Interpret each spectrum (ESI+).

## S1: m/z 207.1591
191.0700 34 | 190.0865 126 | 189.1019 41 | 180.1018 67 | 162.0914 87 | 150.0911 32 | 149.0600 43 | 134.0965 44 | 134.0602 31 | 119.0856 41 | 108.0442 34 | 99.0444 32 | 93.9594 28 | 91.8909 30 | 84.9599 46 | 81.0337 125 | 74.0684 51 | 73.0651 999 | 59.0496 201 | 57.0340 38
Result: Tentative composition C10H23O4+. This ion alone may not settle the call. Observed at 1.4 min.
Peak formulas, by exact mass: 59.0496: C3H7O+ (loss of C7H16O3); 73.0651: C4H9O+ (loss of C6H14O3); 81.0337: C5H5O+ (loss of C5H18O3); 119.0856: C9H11+ (loss of CH12O4)

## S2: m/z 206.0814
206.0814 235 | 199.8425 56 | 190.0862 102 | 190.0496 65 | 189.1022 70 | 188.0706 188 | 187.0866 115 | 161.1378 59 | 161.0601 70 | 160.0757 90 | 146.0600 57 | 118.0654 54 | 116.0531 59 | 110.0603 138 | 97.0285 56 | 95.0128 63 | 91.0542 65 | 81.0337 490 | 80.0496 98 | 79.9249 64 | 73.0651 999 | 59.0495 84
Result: Ion formula C11H12NO3+; adduct and structure open. Observed at 1.6 min.

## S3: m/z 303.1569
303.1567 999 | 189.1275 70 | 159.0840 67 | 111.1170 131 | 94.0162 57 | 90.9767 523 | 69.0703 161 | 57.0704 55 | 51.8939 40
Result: Fragments with one fitting formula: 111.1170 C8H15+, 69.0703 C5H9+, 57.0704 C4H9+. Observed at 4.3 min.

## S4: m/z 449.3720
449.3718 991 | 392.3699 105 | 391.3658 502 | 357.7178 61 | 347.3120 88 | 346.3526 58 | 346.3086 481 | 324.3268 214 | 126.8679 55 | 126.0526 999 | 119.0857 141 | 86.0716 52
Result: Tentatively carboxymethyl-dimethyl-[3-(octadecanoylamino)propyl]azanium, CCCCCCCCCCCCCCCCCC(=O)NCCC[N+](C)(C)CC(=O)[O-] or a related isomer (C25H50N2O3, [M+Na]+). Observed at 5.5 min.
Peak formulas, by exact mass: 119.0857: C9H11+; 126.0526: C4H9NNaO2+; 324.3268: C21H42NO+ (loss of C4H8NNaO2); 346.3086: C21H41NNaO+ (loss of C4H9NO2); 391.3658: C23H48N2NaO+ (loss of C2H2O2); 449.3718: precursor
Ranked candidates for C25H50N2O3 [M+Na]+: carboxymethyl-dimethyl-[3-(octadecanoylamino)propyl]azanium, CCCCCCCCCCCCCCCCCC(=O)NCCC[N+](C)(C)CC(=O)[O-] (0.56); other (0.44)

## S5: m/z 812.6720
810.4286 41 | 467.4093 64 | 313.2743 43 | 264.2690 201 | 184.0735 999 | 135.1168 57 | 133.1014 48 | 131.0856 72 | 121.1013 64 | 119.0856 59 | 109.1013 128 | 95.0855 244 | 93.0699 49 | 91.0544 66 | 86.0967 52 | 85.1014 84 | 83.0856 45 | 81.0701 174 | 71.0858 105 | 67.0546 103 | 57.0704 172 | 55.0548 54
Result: Fragments with one fitting formula: 135.1168 C10H15+, 131.0856 C10H11+, 121.1013 C9H13+, 119.0856 C9H11+, 109.1013 C8H13+, 95.0855 C7H11+, 91.0544 C7H7+, 86.0967 C5H12N+, 85.1014 C6H13+, 81.0701 C6H9+, 71.0858 C5H11+, 67.0546 C5H7+, 57.0704 C4H9+. Observed at 7.4 min.

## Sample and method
Organism or sample type: Homo sapiens
Acquired on: Q Exactive
Material: human milk
